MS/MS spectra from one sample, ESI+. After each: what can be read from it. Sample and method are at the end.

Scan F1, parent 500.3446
Dominant	86.0963 [C5H12N+]
Major	70.0652 [C4H8N+]; 72.0808 [C4H10N+]
Minor	69.1021; 84.0447 [C4H6NO+]; 195.1109; 229.1543 [C11H21N2O3+]; 231.1702 [C11H23N2O3+]; 294.2878; 338.2067 [C17H28N3O4+ loss of C7H18N2O2]
Trace	250.1874 [C9H24N5O3+]
Best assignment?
Ion formula probably C24H46N5O6+. Another ion of the same compound would help confirm this. Eluted at 295 s.

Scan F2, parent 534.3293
Dominant	120.0808 [C8H10N+]
Minor	72.0808 [C4H10N+]; 84.0443 [C4H6NO+]; 86.0965 [C5H12N+]; 159.0916 [C10H11N2+]; 265.1535 [C12H19N5O2+•]; 372.1930
Trace	103.0539; 197.1289 [C10H17N2O2+]; 229.1553 [C11H21N2O3+]; 240.2388; 478.6781
Best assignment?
Ion C27H44N5O6+, likely [M+H]+ of C27H43N5O6; structure open. Eluted at 297 s.

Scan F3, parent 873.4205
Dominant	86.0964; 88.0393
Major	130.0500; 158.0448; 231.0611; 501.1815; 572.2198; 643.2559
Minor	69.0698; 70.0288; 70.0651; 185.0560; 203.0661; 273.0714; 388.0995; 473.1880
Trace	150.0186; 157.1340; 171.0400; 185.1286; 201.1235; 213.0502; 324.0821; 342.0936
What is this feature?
Small ions: 158.0448 C6H8NO4+, 130.0500 C5H8NO3+, 88.0393 C3H6NO2+, 86.0964 C5H12N+, 70.0651 C4H8N+, 70.0288 C3H4NO+, 69.0698 C5H9+. Commonly read as 86.0964 (leucine or isoleucine immonium), though other structures fit. Eluted at 290 s.

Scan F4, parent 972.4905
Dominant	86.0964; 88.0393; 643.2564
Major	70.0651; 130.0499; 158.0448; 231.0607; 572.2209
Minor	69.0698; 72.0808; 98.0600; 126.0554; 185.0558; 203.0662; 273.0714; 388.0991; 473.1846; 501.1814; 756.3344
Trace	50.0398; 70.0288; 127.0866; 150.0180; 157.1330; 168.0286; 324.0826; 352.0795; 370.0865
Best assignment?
Small ions: 158.0448 C6H8NO4+, 130.0499 C5H8NO3+, 126.0554 C6H8NO2+, 98.0600 C5H8NO+, 88.0393 C3H6NO2+, 86.0964 C5H12N+, 72.0808 C4H10N+, 70.0651 C4H8N+, 69.0698 C5H9+. Commonly read as 86.0964 (leucine or isoleucine immonium), 70.0651 (proline immonium), though other structures fit. Eluted at 301 s.

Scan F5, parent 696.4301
Dominant	101.0710 [C4H9N2O+]; 114.0550 [C5H8NO2+]; 242.1132 [C10H16N3O4+]; 355.1969
Major	70.0653 [C4H8N+]; 84.0447 [C4H6NO+]; 468.2822 [C22H38N5O6+]
Minor	75.0264; 86.0600 [C4H8NO+]; 86.0964 [C5H12N+]; 131.0816 [C5H11N2O2+]; 214.1190 [C9H16N3O3+]; 229.1539 [C11H21N2O3+]; 240.0217; 327.2029 [C15H27N4O4+]; 387.7878; 571.8616
Identity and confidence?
Ion formula probably C33H58N7O9+. Eluted at 310 s.

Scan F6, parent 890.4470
Dominant	86.0965 [C5H12N+]; 88.0394 [C3H6NO2+]
Major	70.0652 [C4H8N+]; 158.0451 [C6H8NO4+]; 501.1824; 572.2197; 643.2569 [C26H39N6O13+]
Minor	89.0800; 130.0497 [C5H8NO3+]; 185.0559 [C7H9N2O4+]; 203.0662 [C7H11N2O5+]; 231.0606 [C8H11N2O6+]; 273.0720; 388.0986; 644.2526; 740.1262; 859.9607
Which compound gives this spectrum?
Ion formula probably C37H64N9O16+. Eluted at 291 s.

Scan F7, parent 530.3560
Dominant	86.0964 [C5H12N+]
Major	143.1178 [C7H15N2O+]
Minor	74.0602 [C3H8NO+]; 146.1174 [C7H16NO2+]; 171.1124 [C8H15N2O2+]; 215.1388 [C10H19N2O3+]; 247.1650 [C11H23N2O4+]; 273.8034; 284.1958 [C14H26N3O3+]; 342.2385 [C17H32N3O4+ loss of C8H16N2O3]; 385.2442 [C18H33N4O5+ loss of C7H15NO2]; 512.3443 [C25H46N5O6+ loss of H2O]
Trace	63.8854; 85.9817; 89.0664; 153.9954; 154.9606; 214.2557; 398.0708; 481.7371
What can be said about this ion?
Ion formula probably C25H48N5O7+. Eluted at 299 s.

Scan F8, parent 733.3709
Dominant	159.0917 [C10H11N2+]
Major	56.0498 [C3H6N+]; 84.0444 [C4H6NO+]; 104.0529 [C4H10NS+]; 132.0807 [C9H10N+]; 557.2178 [C26H33N6O6S+ loss of C8H20N2O2]
Minor	61.0108 [C2H5S+]; 70.0653 [C4H8N+]; 86.0964 [C5H12N+]; 129.0658 [C5H9N2O2+]; 130.0653 [C9H8N+]; 144.0807 [C10H10N+]; 240.0982 [C10H14N3O4+]; 301.1544; 318.1275; 318.1799; 371.1382; 529.2241
Trace	159.0586; 184.0727; 187.0864 [C11H11N2O+]; 195.0762; 209.1065; 212.1023 [C9H14N3O3+]; 217.9909; 245.1108; 290.1314; 573.7299
What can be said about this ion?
Ion formula probably C34H53N8O8S+. Eluted at 293 s.

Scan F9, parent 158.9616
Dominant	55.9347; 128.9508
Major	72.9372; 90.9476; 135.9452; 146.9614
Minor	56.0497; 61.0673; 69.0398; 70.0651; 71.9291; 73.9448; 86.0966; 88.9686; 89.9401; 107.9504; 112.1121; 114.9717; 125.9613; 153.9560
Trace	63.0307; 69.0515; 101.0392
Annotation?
Reads as inorganic or metal-containing ion. Eluted at 296 s.

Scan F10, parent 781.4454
Dominant	70.0652 [C4H8N+]
Major	86.0964 [C5H12N+]; 229.1543 [C11H21N2O3+]; 553.2994
Minor	127.0867 [C6H11N2O+]; 155.0813 [C7H11N2O2+]; 172.1078 [C7H14N3O2+]; 183.1488 [C10H19N2O+]; 241.1179 [C11H17N2O4+]; 525.3049; 535.2878; 781.4564
Trace	57.0501; 101.0932; 106.9065; 115.0866 [C5H11N2O+]; 179.0041; 195.1501 [C11H19N2O+]; 200.9641; 213.0881 [C10H9N6+]; 308.3318; 384.7563; 446.8614
Annotation?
Ion C36H61N8O11+, likely [M+H]+ of C36H60N8O11; structure open. Eluted at 292 s.

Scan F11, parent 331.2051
Dominant	210.1851 [C13H24NO+ loss of C3H7NO2S]; 331.2043 [C16H31N2O3S+ precursor]
Major	97.0106 [C5H5S+]; 268.1730 [C15H26NOS+ loss of CH5NO2]
Minor	55.0545 [C4H7+]; 58.9953 [C2H3S+]; 67.0543 [C5H7+]; 76.0211 [C2H6NS+]; 81.0699 [C6H9+]; 83.0855 [C6H11+]; 86.0058 [C3H4NS+]; 86.9897 [C3H3OS+]; 95.0854 [C7H11+]; 109.1013 [C8H13+]; 132.0117 [C4H6NO2S+ loss of C12H25NO]; 137.0422 [C8H9S+ loss of C8H22N2O3]; 143.9346; 202.0777; 251.1462 [C15H23OS+ loss of CH8N2O2]; 286.1848 [C15H28NO2S+ loss of CH3NO]; 314.1777 [C16H28NO3S+ loss of NH3]
Trace	56.0497 [C3H6N+]; 69.0698 [C5H9+]; 106.9933; 171.1581
Best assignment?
Ion C16H31N2O3S+, likely [M+H]+ of C16H30N2O3S; structure open. Eluted at 292 s.

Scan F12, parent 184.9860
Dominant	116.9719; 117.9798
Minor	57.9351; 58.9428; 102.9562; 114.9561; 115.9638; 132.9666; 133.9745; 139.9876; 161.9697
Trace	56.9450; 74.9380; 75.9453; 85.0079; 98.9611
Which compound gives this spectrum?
Reads as inorganic or metal-containing ion. Eluted at 311 s.

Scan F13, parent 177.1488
Dominant	59.0494 [C3H7O+ loss of C6H14O2]
Minor	94.8996; 128.9508; 146.9613; 149.0239; 153.9372
Trace	55.9344; 89.0601 [C4H9O2+ loss of C5H12O]; 105.0720; 135.9258
What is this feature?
Ion formula probably C9H21O3+. Eluted at 304 s.

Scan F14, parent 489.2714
Dominant	120.0808 [C8H10N+]
Minor	72.0807 [C4H10N+]; 86.0964 [C5H12N+]; 197.1283 [C10H17N2O2+]; 265.1545 [C14H21N2O3+]
Trace	70.0651; 84.0443 [C4H6NO+]; 103.0541; 118.0862; 129.0657; 372.1921 [C20H26N3O4+ loss of C5H11NO2]
Annotation?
Ion C25H37N4O6+, likely [M+H]+ of C25H36N4O6; structure open. Eluted at 297 s.
Ranked candidates for C25H36N4O6 [M+H]+: CCC(C)C(NC(=O)C1CCC(=O)N1)C(=O)NC(Cc1ccccc1)C(=O)NC(C(=O)O)C(C)C (in silico) (0.10); CC(C)CC(NC(=O)C1CCC(=O)N1)C(=O)NC(Cc1ccccc1)C(=O)NC(C(=O)O)C(C)C (in silico) (0.06); not listed (0.84)

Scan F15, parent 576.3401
Dominant	70.0652 [C4H8N+]
Major	86.0964 [C5H12N+]; 120.0807 [C8H10N+]; 167.0819 [C8H11N2O2+]; 576.3386 [C29H46N5O7+ precursor]
Minor	72.0808 [C4H10N+]; 132.1017 [C6H14NO2+]; 157.0971 [C7H13N2O2+]; 173.1283 [C8H17N2O2+]; 185.0920 [C8H13N2O3+]; 201.1229 [C9H17N2O3+]; 217.1338 [C13H17N2O+]; 245.1279 [C14H17N2O2+]; 314.1488 [C17H20N3O3+]; 332.1602 [C17H22N3O4+]; 417.2502 [C22H33N4O4+ loss of C7H13NO3]; 427.2317 [C20H33N3O7+•]; 429.2730; 445.2447 [C23H33N4O5+ loss of C6H13NO2]
Trace	60.0448; 69.0697; 69.0834; 103.0539; 105.0080; 170.9121; 280.1658; 291.1738; 399.2391
Best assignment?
Tentatively CCC(C)C(NC(=O)C(CO)NC(=O)C1CCCN1C(=O)C(CC(C)C)NC(=O)C(N)Cc1ccccc1)C(=O)O or a related isomer (C29H45N5O7, [M+H]+). Eluted at 292 s.

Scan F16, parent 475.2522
Dominant	475.2525 [C22H36N4NaO6+ precursor]
Major	362.1692 [C16H25N3NaO5+ loss of C6H11NO]
Minor	86.0965 [C5H12N+]; 138.0527 [C5H9NNaO2+]; 199.0279; 205.1555; 265.1153; 298.1167 [C14H17N3NaO3+ loss of C8H19NO3]; 427.4329; 434.7645
Trace	305.9632; 331.2574; 439.9018
Annotation?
Ion C22H36N4NaO6+, likely [M+Na]+ of C22H36N4O6; structure open. Eluted at 291 s.

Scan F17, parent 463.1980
Dominant	120.0808 [C8H10N+]; 166.0861 [C9H12NO2+]
Major	130.0652 [C9H8N+]; 132.0809 [C9H10N+]; 159.0917 [C10H11N2+]; 270.1239 [C15H16N3O2+ loss of C10H11NO3]
Minor	70.0651 [C4H8N+]; 84.0444 [C4H6NO+]; 125.0710 [C6H9N2O+]; 139.0503 [C6H7N2O2+]; 153.0661 [C7H9N2O2+]; 169.0755 [C11H9N2+]; 170.0598 [C11H8NO+]; 187.0870 [C11H11N2O+]; 225.1018 [C14H13N2O+]; 280.1069 [C16H14N3O2+ loss of C9H13NO3]; 298.1173
Trace	86.0962; 103.0542 [C8H7+]; 117.0567; 142.0651; 252.1135
What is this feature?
Tentatively O=C1CCC(C(=O)NC(Cc2c[nH]c3ccccc23)C(=O)NC(Cc2ccccc2)C(=O)O)N1 or a related isomer (C25H26N4O5, [M+H]+). Eluted at 295 s.
Ranked candidates for C25H26N4O5 [M+H]+: O=C1CCC(C(=O)NC(Cc2c[nH]c3ccccc23)C(=O)NC(Cc2ccccc2)C(=O)O)N1 (0.54); not listed (0.46)

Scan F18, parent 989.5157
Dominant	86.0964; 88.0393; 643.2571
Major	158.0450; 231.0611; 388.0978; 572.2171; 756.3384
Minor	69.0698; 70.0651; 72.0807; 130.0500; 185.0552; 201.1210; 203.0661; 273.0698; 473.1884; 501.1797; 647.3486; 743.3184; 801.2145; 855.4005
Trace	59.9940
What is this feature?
Small ions: 158.0450 C6H8NO4+, 130.0500 C5H8NO3+, 88.0393 C3H6NO2+, 86.0964 C5H12N+, 72.0807 C4H10N+, 70.0651 C4H8N+, 69.0698 C5H9+. Commonly read as 86.0964 (leucine or isoleucine immonium), though other structures fit. Eluted at 301 s.

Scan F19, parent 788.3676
Dominant	86.0964 [C5H12N+]; 88.0393 [C3H6NO2+]
Major	130.0497 [C5H8NO3+]; 158.0452; 388.0988; 501.1819; 572.2197 [C23H34N5O12+]
Minor	69.0697 [C5H9+]; 70.0287 [C3H4NO+]; 70.0651 [C4H8N+]; 146.1174 [C7H16NO2+]; 150.0184 [C7H4NO3+]; 184.0730; 185.0563; 203.0661 [C7H11N2O5+]; 204.1921; 231.0605 [C8H11N2O6+]; 273.0713 [C10H13N2O7+]; 295.2490 [C16H31N4O+]; 473.1851; 516.0493; 566.8475
Which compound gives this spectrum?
Ion formula probably C33H54N7O15+. Eluted at 294 s.

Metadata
Organism or sample type: Homo sapiens
Instrument: Q Exactive
Clinical group: cystic fibrosis
Treatment: before Trikafta
Title: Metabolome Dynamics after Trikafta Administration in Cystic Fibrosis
